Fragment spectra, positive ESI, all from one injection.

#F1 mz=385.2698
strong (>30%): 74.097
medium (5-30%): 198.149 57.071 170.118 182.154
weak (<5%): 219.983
Ion formula probably C20H37N2O5+. Another ion of the same compound would help confirm this. (p = 0.60). Observed at 5.7 min.
Peak formulas, by exact mass: m/z 57.071 C4H9+ | m/z 74.097 C4H12N+ | m/z 170.118 C9H16NO2+ | m/z 182.154 C11H20NO+ | m/z 198.149 C11H20NO2+ (loss of C9H17NO3)

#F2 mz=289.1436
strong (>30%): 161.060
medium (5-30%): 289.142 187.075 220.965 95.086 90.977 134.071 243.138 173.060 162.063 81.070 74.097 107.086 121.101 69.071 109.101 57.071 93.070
[M+H]+ of C17H20O4; best candidate, uncertain: CC1(C(=O)O)CCCC2(C)c3ccc(O)cc3C(=O)CC12. (p = 0.64). Observed at 5.6 min.
Possible structures for C17H20O4 [M+H]+ (probability): CC1(C(=O)O)CCCC2(C)c3ccc(O)cc3C(=O)CC12, p=0.64 | CC1(C(=O)O)CCCC2(C)c3cc(O)ccc3C(=O)CC12 (in silico), p=0.03 | not listed, p=0.33
Peak formulas, by exact mass: m/z 57.071 C4H9+ | m/z 69.071 C5H9+ | m/z 81.070 C6H9+ | m/z 93.070 C7H9+ (loss of C10H12O4) | m/z 95.086 C7H11+ (loss of C10H10O4) | m/z 107.086 C8H11+ (loss of C9H10O4) | m/z 109.101 C8H13+ (loss of C9H8O4) | m/z 121.101 C9H13+ (loss of C8H8O4) | m/z 161.060 C10H9O2+ (loss of C7H12O2) | m/z 173.060 C11H9O2+ (loss of C6H12O2) | m/z 187.075 C12H11O2+ (loss of C5H10O2) | m/z 289.142 precursor

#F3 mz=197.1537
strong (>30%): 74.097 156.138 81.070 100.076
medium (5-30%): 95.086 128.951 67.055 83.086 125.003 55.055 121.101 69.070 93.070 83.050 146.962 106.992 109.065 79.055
Composition C12H21O2+; not identified further. Some main peaks are unassigned, so the spectrum may be mixed. Observed at 5.6 min.

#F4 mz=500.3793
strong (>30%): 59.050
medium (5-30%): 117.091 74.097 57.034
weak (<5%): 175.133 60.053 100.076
Likely PPG (8), CC(O)COC(C)COC(C)COC(C)COC(C)COC(C)COC(C)COC(C)CO (C24H50O9, [M+NH4]+). (p = 0.71). Observed at 5.4 min.
Possible structures for C24H50O9 [M+NH4]+ (probability): PPG (8), CC(O)COC(C)COC(C)COC(C)COC(C)COC(C)COC(C)COC(C)CO, p=0.71 | CC(O)COC(C)COC(C)COC(C)COCC(C)OCC(C)OCC(C)OCC(C)O, p=0.06 | not listed, p=0.23
Peak formulas, by exact mass: m/z 57.034 C3H5O+ | m/z 59.050 C3H7O+ | m/z 117.091 C6H13O2+ | m/z 175.133 C9H19O3+

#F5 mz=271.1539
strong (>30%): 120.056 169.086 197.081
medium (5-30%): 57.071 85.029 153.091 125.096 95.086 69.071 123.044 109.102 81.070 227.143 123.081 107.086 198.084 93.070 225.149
Ion C14H23O5+, likely [M+H]+ of C14H22O5; structure open. (p = 0.79). Observed at 5.4 min.
Possible structures for C14H22O5 [M+H]+ (probability): diethyl 5-oxocyclooctane-1,1-dicarboxylate, CCOC(=O)C1(C(=O)OCC)CCCC(=O)CCC1, p=0.15 | CCOC(=O)C1(C)C2CCC(O2)C1(C)C(=O)OCC, p=0.05 | CC(C)(C)C(=O)OC1CC2(C)OC3(C)C1OC3C2O, p=0.03 | not listed, p=0.77
Peak formulas, by exact mass: m/z 57.071 C4H9+ | m/z 69.071 C5H9+ | m/z 81.070 C6H9+ (loss of C8H14O5) | m/z 85.029 C4H5O2+ (loss of C10H18O3) | m/z 93.070 C7H9+ (loss of C7H14O5) | m/z 95.086 C7H11+ (loss of C7H12O5) | m/z 107.086 C8H11+ (loss of C6H12O5) | m/z 109.102 C8H13+ (loss of C6H10O5) | m/z 123.044 C7H7O2+ (loss of C7H16O3) | m/z 123.081 C8H11O+ (loss of C6H12O4) | m/z 125.096 C8H13O+ (loss of C6H10O4) | m/z 153.091 C9H13O2+ (loss of C5H10O3) | m/z 169.086 C9H13O3+ (loss of C5H10O2) | m/z 197.081 C10H13O4+ (loss of C4H10O) | m/z 225.149 C13H21O3+ (loss of CH2O2)

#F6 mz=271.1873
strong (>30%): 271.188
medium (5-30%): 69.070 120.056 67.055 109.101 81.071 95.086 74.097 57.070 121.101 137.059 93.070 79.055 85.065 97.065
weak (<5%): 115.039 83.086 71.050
Ion C13H28NaO4+, likely [M+Na]+ of C13H28O4; structure open. Likely class: Organooxygen compounds. Another ion of the same compound would help confirm this. (p = 0.82). Observed at 5.5 min.
Peak formulas, by exact mass: m/z 57.070 C4H9+ | m/z 67.055 C5H7+ | m/z 69.070 C5H9+ | m/z 71.050 C4H7O+ | m/z 79.055 C6H7+ (loss of C7H21NaO4) | m/z 81.071 C6H9+ (loss of C7H19NaO4) | m/z 83.086 C6H11+ (loss of C7H17NaO4) | m/z 85.065 C5H9O+ (loss of C8H19NaO3) | m/z 93.070 C7H9+ (loss of C6H19NaO4) | m/z 95.086 C7H11+ (loss of C6H17NaO4) | m/z 97.065 C6H9O+ (loss of C7H19NaO3) | m/z 109.101 C8H13+ (loss of C5H15NaO4) | m/z 121.101 C9H13+ (loss of C4H15NaO4) | m/z 271.188 precursor

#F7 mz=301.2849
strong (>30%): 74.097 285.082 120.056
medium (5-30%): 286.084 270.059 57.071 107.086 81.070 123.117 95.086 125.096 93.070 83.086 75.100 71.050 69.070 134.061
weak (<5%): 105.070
Ion formula probably C17H37N2O2+. The call may need more than this one scan. Observed at 5.6 min.

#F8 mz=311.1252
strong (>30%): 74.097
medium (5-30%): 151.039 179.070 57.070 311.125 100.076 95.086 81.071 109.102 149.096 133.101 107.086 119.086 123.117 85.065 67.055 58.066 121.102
Composition C17H20NaO4+; not identified further. Another ion of the same compound would help confirm this. Some main peaks are unassigned, so the spectrum may be mixed. Observed at 5.7 min.

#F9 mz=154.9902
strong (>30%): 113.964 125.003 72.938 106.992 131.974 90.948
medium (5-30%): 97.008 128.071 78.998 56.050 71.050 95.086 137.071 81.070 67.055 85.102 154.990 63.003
Likely iron adduct ion: FeC4H7N2O+. (p = 0.90). Observed at 5.5 min.

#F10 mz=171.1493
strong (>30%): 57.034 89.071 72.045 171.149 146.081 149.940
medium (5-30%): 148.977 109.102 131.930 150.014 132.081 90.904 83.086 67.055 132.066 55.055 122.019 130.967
Ion C9H19N2O+, likely [M+H]+ of C9H18N2O; structure open. (p = 0.80). Observed at 5.6 min.
Peak formulas, by exact mass: m/z 55.055 C4H7+ (loss of C5H12N2O) | m/z 57.034 C3H5O+ (loss of C6H14N2) | m/z 67.055 C5H7+ (loss of C4H12N2O) | m/z 72.045 C3H6NO+ (loss of C6H13N) | m/z 83.086 C6H11+ (loss of C3H8N2O) | m/z 89.071 C3H9N2O+ (loss of C6H10) | m/z 109.102 C8H13+ (loss of CH6N2O) | m/z 171.149 precursor

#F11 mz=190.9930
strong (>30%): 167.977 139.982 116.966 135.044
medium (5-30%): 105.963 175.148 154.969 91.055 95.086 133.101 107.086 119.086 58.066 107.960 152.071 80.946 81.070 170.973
Reads as inorganic or metal-containing ion. (p = 0.80). Observed at 5.6 min.

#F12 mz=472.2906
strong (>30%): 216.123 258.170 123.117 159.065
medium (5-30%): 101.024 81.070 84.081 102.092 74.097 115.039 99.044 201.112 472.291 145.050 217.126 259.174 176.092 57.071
Small ions: 123.117 C9H15+, 115.039 C5H7O3+, 102.092 C5H12NO+, 101.024 C4H5O3+, 99.044 C5H7O2+, 84.081 C5H10N+, 81.070 C6H9+, 74.097 C4H12N+. Often a marker: 84.081 (lysine or pipecolate immonium); isomers are possible. No confident formula. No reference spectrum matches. Observed at 5.3 min.

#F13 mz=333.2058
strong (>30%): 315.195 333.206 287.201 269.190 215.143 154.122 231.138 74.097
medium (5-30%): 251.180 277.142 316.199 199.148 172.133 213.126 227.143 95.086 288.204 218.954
Composition C20H29O4+; not identified further. Observed at 5.5 min.

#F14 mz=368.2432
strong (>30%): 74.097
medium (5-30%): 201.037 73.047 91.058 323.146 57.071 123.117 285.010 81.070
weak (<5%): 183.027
Ion formula probably C20H34NO5+. (p = 0.85). Observed at 5.7 min.
Peak formulas, by exact mass: m/z 57.071 C4H9+ | m/z 74.097 C4H12N+ | m/z 81.070 C6H9+ | m/z 123.117 C9H15+

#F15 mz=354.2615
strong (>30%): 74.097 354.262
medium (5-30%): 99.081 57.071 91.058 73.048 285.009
Small ions: 99.081 C6H11O+, 74.097 C4H12N+. No confident formula. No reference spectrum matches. Observed at 5.7 min.

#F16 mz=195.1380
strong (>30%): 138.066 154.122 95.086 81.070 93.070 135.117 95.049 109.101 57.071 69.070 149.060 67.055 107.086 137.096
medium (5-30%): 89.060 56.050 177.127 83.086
Mass differences fit H2O to 177.127, C2H4O2 to 135.117. Small ions: 138.066 C6H8N3O+, 109.101 C8H13+, 107.086 C8H11+, 95.086 C7H11+, 95.049 C6H7O+, 93.070 C7H9+, 89.060 C4H9O2+, 83.086 C6H11+, 81.070 C6H9+, 69.070 C5H9+, 67.055 C5H7+. Often a marker: 89.060 (polyethylene glycol unit); isomers are possible. No confident formula. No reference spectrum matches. Observed at 5.5 min.

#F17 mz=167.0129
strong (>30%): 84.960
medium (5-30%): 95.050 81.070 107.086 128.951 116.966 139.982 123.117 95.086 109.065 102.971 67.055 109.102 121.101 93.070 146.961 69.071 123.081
Reads as inorganic or metal-containing ion. A better scan would help confirm this. (p = 0.78). Observed at 5.4 min.

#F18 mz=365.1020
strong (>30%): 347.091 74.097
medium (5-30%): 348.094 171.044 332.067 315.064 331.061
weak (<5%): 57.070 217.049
Ion formula probably C21H17O6+. Observed at 5.6 min.

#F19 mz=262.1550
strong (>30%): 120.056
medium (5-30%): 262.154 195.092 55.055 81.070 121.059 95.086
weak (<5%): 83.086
Ion C14H20N3O2+, likely [M+H]+ of C14H19N3O2; structure open. (p = 0.78). Observed at 5.6 min.
Peak formulas, by exact mass: m/z 55.055 C4H7+ | m/z 81.070 C6H9+ (loss of C8H11N3O2) | m/z 83.086 C6H11+ (loss of C8H9N3O2) | m/z 95.086 C7H11+ (loss of C7H9N3O2) | m/z 120.056 C6H6N3+ (loss of C8H14O2) | m/z 195.092 C13H11N2+ (loss of CH9NO2) | m/z 262.154 precursor

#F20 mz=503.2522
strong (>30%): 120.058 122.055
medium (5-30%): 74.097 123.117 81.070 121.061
Small ions: 123.117 C9H15+, 81.070 C6H9+, 74.097 C4H12N+. No confident formula. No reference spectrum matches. Observed at 5.3 min.

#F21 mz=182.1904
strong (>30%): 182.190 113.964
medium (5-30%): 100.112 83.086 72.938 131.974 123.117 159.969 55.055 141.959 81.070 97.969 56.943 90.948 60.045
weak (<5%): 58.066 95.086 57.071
Ion formula probably C12H24N+. Observed at 5.7 min.

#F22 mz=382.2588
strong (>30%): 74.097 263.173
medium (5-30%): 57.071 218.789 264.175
Ion formula probably C21H36NO5+. (p = 0.83). Observed at 5.7 min.
Peak formulas, by exact mass: m/z 57.071 C4H9+ | m/z 74.097 C4H12N+

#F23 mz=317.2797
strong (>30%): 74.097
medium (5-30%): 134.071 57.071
Ion formula probably C17H37N2O3+. (p = 0.79). Observed at 5.5 min.
Peak formulas, by exact mass: m/z 57.071 C4H9+ | m/z 74.097 C4H12N+

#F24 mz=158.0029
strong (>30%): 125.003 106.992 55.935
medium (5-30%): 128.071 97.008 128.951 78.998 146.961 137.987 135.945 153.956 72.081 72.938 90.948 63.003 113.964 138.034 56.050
No confident formula. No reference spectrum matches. Observed at 5.5 min.

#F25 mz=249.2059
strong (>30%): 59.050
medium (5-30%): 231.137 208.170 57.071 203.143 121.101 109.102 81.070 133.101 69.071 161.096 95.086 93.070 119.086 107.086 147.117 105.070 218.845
Ion formula probably C13H29O4+. (p = 0.57). Observed at 5.5 min.
Peak formulas, by exact mass: m/z 57.071 C4H9+ (loss of C9H20O4) | m/z 59.050 C3H7O+ (loss of C10H22O3) | m/z 69.071 C5H9+ (loss of C8H20O4) | m/z 81.070 C6H9+ (loss of C7H20O4) | m/z 93.070 C7H9+ (loss of C6H20O4) | m/z 95.086 C7H11+ (loss of C6H18O4) | m/z 105.070 C8H9+ (loss of C5H20O4) | m/z 107.086 C8H11+ (loss of C5H18O4) | m/z 109.102 C8H13+ (loss of C5H16O4) | m/z 119.086 C9H11+ (loss of C4H18O4) | m/z 121.101 C9H13+ (loss of C4H16O4) | m/z 133.101 C10H13+ (loss of C3H16O4) | m/z 147.117 C11H15+ (loss of C2H14O4)

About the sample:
Source given for the study: environmental samples
MS platform: Q Exactive HF
Preparation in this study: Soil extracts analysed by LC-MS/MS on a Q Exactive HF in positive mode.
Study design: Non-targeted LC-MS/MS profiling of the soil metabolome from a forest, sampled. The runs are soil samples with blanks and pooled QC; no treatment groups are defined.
Material: forest soil
Method: positive mode LC-MS/MS, Q Exactive HF
Setting: forest
Title: Tuebingen Forest Soil Meta-Metabolome
